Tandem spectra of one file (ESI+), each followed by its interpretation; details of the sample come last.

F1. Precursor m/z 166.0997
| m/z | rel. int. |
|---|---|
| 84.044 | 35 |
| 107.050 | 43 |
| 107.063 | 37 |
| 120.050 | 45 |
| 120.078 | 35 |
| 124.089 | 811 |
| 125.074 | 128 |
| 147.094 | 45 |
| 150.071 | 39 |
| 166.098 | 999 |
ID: Neutral losses: C2H2O to 124.089. Low-mass fragments fit 107.050 C7H7O+. RT 510 s.

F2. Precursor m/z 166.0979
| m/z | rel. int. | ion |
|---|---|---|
| 83.056 | 93 |  |
| 84.043 | 96 | C4H6NO+ loss of C4H6N2 |
| 107.061 | 65 | C6H7N2+ loss of C2H5NO |
| 109.001 | 57 |  |
| 124.087 | 999 | C6H10N3+ loss of C2H2O |
| 125.073 | 105 |  |
| 139.074 | 88 |  |
| 148.090 | 116 |  |
| 150.971 | 48 |  |
| 166.098 | 991 | precursor |
ID: Ion formula probably C8H12N3O+. A better scan would help confirm this. (p = 0.55). RT 511 s.

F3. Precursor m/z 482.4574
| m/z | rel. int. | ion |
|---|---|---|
| 236.239 | 339 | C16H30N+ |
| 237.239 | 59 |  |
| 252.263 | 95 |  |
| 254.250 | 81 |  |
| 264.270 | 933 |  |
| 265.271 | 112 |  |
| 282.275 | 109 |  |
| 283.222 | 43 |  |
| 283.288 | 50 |  |
| 310.847 | 45 |  |
| 369.808 | 46 |  |
| 377.329 | 53 |  |
| 434.425 | 48 |  |
| 442.065 | 56 |  |
| 446.440 | 175 |  |
| 447.436 | 141 |  |
| 464.447 | 999 | C30H58NO2+ loss of H2O |
| 465.450 | 374 |  |
| 466.445 | 78 |  |
| 480.167 | 46 |  |
ID: Tentatively the lipid Cer 30:1;O2 (C30H59NO3, [M+H]+). (p = 0.60). RT 520 s.

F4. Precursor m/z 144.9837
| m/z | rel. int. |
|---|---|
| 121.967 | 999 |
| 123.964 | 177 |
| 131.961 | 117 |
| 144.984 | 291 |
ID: Reads as inorganic or metal-containing ion. (p = 0.80). RT 523 s.

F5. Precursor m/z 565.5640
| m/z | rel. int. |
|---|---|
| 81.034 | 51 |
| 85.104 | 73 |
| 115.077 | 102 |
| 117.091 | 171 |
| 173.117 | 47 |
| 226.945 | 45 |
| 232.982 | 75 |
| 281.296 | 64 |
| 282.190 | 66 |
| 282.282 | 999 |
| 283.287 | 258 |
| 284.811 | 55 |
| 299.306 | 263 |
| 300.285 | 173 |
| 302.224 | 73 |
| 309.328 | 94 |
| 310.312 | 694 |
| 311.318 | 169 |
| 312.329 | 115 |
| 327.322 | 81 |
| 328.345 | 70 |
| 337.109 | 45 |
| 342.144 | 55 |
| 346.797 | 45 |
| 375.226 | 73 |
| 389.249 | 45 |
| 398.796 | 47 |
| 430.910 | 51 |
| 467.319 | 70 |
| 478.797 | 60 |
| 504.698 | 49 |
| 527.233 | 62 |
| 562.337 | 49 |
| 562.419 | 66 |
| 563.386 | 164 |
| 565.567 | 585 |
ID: Composition C36H73N2O2+; not identified further. A better scan would help confirm this. RT 524 s.

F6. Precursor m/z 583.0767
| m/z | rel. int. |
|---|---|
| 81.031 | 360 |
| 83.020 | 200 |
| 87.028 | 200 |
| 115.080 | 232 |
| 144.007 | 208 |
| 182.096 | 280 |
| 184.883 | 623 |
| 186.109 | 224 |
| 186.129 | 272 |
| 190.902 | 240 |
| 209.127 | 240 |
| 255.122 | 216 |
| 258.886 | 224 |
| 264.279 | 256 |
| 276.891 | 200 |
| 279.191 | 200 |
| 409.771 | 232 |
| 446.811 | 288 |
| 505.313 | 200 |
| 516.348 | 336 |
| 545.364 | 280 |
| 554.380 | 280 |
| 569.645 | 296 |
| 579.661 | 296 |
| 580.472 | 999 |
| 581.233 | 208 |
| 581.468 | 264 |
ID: Reads as inorganic or metal-containing ion. A better scan would help confirm this. (p = 0.75). RT 526 s.

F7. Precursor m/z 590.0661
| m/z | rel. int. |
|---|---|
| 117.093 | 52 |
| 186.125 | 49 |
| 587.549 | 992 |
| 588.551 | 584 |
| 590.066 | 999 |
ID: Reads as inorganic or metal-containing ion. A better scan would help confirm this. (p = 0.78). RT 528 s.

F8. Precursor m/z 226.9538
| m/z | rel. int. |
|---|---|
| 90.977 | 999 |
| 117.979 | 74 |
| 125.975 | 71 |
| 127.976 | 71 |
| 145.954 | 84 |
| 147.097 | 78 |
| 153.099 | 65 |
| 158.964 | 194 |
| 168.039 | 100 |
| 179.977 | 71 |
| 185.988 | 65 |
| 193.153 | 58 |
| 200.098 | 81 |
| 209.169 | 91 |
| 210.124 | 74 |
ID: Likely salt cluster ion: C3HO4F3Na3+. A better scan would help confirm this. (p = 0.89). RT 533 s.

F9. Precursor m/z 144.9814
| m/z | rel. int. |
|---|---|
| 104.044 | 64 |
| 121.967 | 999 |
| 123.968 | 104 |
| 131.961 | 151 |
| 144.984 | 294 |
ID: Reads as inorganic or metal-containing ion. (p = 0.80). RT 534 s.

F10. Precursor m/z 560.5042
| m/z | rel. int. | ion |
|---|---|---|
| 80.939 | 46 |  |
| 83.087 | 46 |  |
| 90.974 | 89 |  |
| 103.105 | 44 |  |
| 107.970 | 44 |  |
| 135.123 | 46 |  |
| 168.039 | 44 |  |
| 181.089 | 61 |  |
| 219.061 | 40 |  |
| 226.947 | 74 |  |
| 228.144 | 54 |  |
| 262.260 | 191 |  |
| 281.297 | 219 |  |
| 282.280 | 999 | C18H36NO+ |
| 283.241 | 53 | C21H31+ |
| 284.280 | 46 |  |
| 284.820 | 51 |  |
| 285.306 | 47 |  |
| 299.247 | 56 |  |
| 299.316 | 117 |  |
| 309.329 | 49 |  |
| 310.313 | 862 |  |
| 327.345 | 56 |  |
| 331.187 | 51 |  |
| 331.229 | 56 |  |
| 348.815 | 56 |  |
| 432.970 | 51 |  |
| 449.844 | 42 |  |
| 497.083 | 46 |  |
| 524.490 | 98 |  |
| 529.995 | 42 |  |
| 542.491 | 233 | C36H64NO2+ loss of H2O |
| 543.502 | 165 |  |
| 544.496 | 42 |  |
| 557.273 | 72 |  |
| 557.410 | 86 |  |
ID: Ion formula probably C36H66NO3+. (p = 0.53). RT 535 s.

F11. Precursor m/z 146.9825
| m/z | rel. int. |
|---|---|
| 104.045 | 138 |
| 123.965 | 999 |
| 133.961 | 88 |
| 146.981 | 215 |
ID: Reads as inorganic or metal-containing ion. (p = 0.80). RT 539 s.

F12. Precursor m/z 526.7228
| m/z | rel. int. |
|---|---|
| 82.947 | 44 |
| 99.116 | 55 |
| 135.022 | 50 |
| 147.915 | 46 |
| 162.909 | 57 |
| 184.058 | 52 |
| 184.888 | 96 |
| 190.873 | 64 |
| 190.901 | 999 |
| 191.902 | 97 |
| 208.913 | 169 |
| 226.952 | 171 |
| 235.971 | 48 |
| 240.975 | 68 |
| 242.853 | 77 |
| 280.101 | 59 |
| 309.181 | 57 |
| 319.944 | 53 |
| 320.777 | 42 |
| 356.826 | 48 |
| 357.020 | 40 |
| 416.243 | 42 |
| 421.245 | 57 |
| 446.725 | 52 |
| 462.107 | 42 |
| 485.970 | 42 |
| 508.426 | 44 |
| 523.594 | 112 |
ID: Reads as inorganic or metal-containing ion. A better scan would help confirm this. (p = 0.64). RT 540 s.

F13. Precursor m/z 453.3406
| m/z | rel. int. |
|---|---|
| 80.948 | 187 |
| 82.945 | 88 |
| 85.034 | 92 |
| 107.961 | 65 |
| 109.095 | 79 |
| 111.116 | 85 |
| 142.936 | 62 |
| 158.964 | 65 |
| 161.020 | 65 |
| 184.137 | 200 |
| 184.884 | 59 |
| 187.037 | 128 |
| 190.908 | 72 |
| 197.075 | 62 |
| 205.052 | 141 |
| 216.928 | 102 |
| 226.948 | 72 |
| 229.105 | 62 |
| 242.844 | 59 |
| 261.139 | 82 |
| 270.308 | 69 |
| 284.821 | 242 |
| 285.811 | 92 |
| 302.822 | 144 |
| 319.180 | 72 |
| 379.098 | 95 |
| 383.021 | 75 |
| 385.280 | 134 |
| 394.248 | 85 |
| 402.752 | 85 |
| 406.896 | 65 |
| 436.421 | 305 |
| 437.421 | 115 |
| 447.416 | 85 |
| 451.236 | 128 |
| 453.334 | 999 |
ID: Ion formula probably C30H45O3+. A better scan would help confirm this. Much of the strong signal is not assigned to this ion. RT 540 s.

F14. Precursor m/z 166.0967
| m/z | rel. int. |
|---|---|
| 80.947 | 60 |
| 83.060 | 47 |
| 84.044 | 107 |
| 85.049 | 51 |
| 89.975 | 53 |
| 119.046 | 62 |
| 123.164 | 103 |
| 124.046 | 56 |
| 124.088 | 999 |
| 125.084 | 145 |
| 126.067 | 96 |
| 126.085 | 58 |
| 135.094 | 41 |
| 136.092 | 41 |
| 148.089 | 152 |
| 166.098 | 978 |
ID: Likely formula C8H11N3O ([M+H]+, ion C8H12N3O+). RT 542 s.

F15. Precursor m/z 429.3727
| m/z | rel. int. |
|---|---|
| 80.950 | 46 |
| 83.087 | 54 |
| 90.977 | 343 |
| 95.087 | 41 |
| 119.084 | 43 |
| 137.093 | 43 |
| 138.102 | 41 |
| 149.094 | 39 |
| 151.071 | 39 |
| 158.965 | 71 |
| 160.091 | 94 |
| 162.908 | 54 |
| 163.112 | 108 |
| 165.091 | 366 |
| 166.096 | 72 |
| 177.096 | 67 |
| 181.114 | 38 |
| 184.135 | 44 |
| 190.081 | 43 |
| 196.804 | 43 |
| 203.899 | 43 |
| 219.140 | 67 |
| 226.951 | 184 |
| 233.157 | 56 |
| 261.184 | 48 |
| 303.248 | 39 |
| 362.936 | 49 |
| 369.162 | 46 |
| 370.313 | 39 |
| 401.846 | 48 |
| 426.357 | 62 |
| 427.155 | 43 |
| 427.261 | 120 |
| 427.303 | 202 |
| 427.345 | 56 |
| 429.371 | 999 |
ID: Ion formula probably C29H49O2+. RT 544 s.

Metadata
Sample origin: Homo sapiens
Acquired on: impact
Extract: ethanol-water (9:1)
Method: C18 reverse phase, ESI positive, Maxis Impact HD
Time: day 0
Material: feces
Clinical group: healthy
Study: Malawi Legume Study
